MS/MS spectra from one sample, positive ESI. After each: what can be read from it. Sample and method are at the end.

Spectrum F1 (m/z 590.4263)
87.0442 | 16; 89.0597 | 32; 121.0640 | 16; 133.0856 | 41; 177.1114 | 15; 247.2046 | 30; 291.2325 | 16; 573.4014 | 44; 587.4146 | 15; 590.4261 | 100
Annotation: Ion formula probably C31H60NO9+. RT = 386 s.
Peak assignments: m/z 87.0442 C4H7O2+; m/z 121.0640 C8H9O+; m/z 247.2046 C17H27O+; m/z 291.2325 C19H31O2+; m/z 590.4261 C31H60NO9+ (precursor)

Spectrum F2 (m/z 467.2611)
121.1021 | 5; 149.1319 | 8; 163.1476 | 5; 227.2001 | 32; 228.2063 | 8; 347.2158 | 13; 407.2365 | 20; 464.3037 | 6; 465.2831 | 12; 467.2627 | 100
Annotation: Ion formula probably C23H40NaO8+. A better scan would help confirm this. RT = 384 s

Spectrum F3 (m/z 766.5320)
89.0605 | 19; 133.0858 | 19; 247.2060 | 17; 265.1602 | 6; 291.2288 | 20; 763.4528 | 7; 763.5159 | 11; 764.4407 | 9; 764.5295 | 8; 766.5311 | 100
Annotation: Ion formula probably C39H76NO13+. A better scan would help confirm this. RT = 385 s

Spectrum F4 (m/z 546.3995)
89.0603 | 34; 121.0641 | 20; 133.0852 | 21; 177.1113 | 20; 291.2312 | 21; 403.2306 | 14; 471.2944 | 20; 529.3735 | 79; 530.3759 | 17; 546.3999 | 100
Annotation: [M+NH4]+ of C29H52O8; a weak lead is CCCCCCCCCc1ccc(OCCOCCOCCOCCOCCOCCOCCO)cc1 or something close to it. RT = 388 s.
Peak assignments: m/z 121.0641 C8H9O+; m/z 291.2312 C19H31O2+; m/z 403.2306 C20H35O8+; m/z 529.3735 C29H53O8+ loss of NH3; m/z 546.3999 C29H56NO8+ (precursor)
Ranked candidates for C29H52O8 [M+NH4]+: CCCCCCC(C)(C)c1ccc(OCCOCCOCCOCCOCCOCCOCCO)cc1 (21%); CCCCCCCCCc1ccc(OCCOCCOCCOCCOCCOCCOCCO)cc1 (12%); something else (67%)

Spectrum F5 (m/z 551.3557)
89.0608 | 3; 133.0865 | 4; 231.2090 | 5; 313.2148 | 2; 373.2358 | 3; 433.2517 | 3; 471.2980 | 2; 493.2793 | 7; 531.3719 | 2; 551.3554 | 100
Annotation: Ion formula probably C29H52NaO8+. Another ion of the same compound would help confirm this. RT = 388 s

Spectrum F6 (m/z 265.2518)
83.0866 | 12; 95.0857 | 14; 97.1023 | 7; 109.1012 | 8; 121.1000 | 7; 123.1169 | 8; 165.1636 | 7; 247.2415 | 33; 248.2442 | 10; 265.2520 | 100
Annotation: Ion formula C18H33O+; adduct and structure open. RT = 391 s.
Peak assignments: m/z 95.0857 C7H11+; m/z 109.1012 C8H13+; m/z 121.1000 C9H13+; m/z 123.1169 C9H15+; m/z 165.1636 C12H21+; m/z 247.2415 C18H31+ loss of H2O; m/z 265.2520 C18H33O+ (precursor)

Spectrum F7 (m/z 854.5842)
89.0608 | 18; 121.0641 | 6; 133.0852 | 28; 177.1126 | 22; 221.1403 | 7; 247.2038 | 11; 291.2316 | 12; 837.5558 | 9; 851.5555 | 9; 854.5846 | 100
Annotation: Ion formula probably C43H84NO15+. RT = 383 s.
Peak assignments: m/z 121.0641 C8H9O+; m/z 133.0852 C6H13O3+; m/z 177.1126 C8H17O4+; m/z 221.1403 C13H19NO2+•; m/z 247.2038 C17H27O+; m/z 291.2316 C19H31O2+; m/z 837.5558 C43H81O15+ loss of NH3; m/z 854.5846 C43H84NO15+ (precursor)

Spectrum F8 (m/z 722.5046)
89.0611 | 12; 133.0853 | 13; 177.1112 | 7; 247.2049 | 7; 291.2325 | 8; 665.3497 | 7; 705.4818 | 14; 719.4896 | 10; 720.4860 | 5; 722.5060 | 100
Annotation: Ion formula probably C37H72NO12+. RT = 384 s

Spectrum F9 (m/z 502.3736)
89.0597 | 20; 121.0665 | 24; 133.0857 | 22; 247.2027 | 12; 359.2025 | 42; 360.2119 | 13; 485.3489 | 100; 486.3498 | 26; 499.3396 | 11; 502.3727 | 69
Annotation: Ion formula C27H52NO7+; adduct and structure open. A better scan would help confirm this. RT = 388 s

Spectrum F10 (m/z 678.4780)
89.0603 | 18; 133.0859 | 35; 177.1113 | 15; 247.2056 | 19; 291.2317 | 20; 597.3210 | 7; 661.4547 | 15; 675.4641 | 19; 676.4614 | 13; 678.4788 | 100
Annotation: Likely formula C35H64O11 ([M+NH4]+, ion C35H68NO11+). RT = 384 s.
Peak assignments: m/z 89.0603 C4H9O2+; m/z 133.0859 C6H13O3+; m/z 177.1113 C8H17O4+; m/z 247.2056 C17H27O+; m/z 291.2317 C19H31O2+; m/z 678.4788 C35H68NO11+ (precursor)
Ranked candidates for C35H64O11 [M+NH4]+: CCCCCCCCCc1ccc(OCCOCCOCCOCCOCCOCCOCCOCCOCCOCCO)cc1 (26%); CCCCCCC(C)(C)c1ccc(OCCOCCOCCOCCOCCOCCOCCOCCOCCOCCO)cc1 (19%); something else (55%)

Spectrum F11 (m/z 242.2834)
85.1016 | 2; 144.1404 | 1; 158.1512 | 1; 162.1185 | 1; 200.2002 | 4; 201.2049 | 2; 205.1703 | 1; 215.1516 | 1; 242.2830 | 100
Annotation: Ion formula C16H36N+; adduct and structure open. RT = 387 s

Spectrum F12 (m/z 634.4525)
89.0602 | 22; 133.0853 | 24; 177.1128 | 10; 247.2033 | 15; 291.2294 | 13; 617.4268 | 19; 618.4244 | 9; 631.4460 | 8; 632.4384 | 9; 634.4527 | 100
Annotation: [M+NH4]+ of C33H60O10; best candidate, uncertain: Nonoxynol-9, CCCCCCCCCc1ccc(OCCOCCOCCOCCOCCOCCOCCOCCOCCO)cc1. RT = 385 s

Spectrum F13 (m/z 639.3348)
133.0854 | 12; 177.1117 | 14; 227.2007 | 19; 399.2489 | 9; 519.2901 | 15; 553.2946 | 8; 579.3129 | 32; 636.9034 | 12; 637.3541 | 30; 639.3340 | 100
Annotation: Ion formula probably C31H52NaO12+. A better scan would help confirm this. RT = 384 s.
Peak assignments: m/z 133.0854 C6H13O3+; m/z 177.1117 C8H17O4+; m/z 227.2007 C14H27O2+; m/z 399.2489 C23H36NaO4+; m/z 519.2901 C27H44NaO8+; m/z 553.2946 C27H46NaO10+ loss of C4H6O2; m/z 579.3129 C29H48NaO10+ loss of C2H4O2; m/z 639.3340 C31H52NaO12+ (precursor)

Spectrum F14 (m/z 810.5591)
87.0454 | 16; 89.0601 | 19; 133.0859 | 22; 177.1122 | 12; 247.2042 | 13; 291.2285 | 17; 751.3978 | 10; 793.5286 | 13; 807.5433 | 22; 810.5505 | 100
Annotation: Ion formula probably C41H80NO14+. A better scan would help confirm this. RT = 384 s

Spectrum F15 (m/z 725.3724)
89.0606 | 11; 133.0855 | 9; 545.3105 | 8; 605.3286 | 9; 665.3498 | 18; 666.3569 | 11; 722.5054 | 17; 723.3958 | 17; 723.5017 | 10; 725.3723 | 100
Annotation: Ion formula probably C35H58NaO14+. A better scan would help confirm this. RT = 386 s.
Peak assignments: m/z 133.0855 C6H13O3+; m/z 725.3723 C35H58NaO14+ (precursor)

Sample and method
Sample origin: Homo sapiens
Mass spectrometer: maXis impact HD
Study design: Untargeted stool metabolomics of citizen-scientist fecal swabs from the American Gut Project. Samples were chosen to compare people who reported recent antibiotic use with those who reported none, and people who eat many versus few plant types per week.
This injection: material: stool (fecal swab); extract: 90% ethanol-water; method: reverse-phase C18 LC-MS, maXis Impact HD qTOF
Title: American Gut Phase 1 - Metabolomics
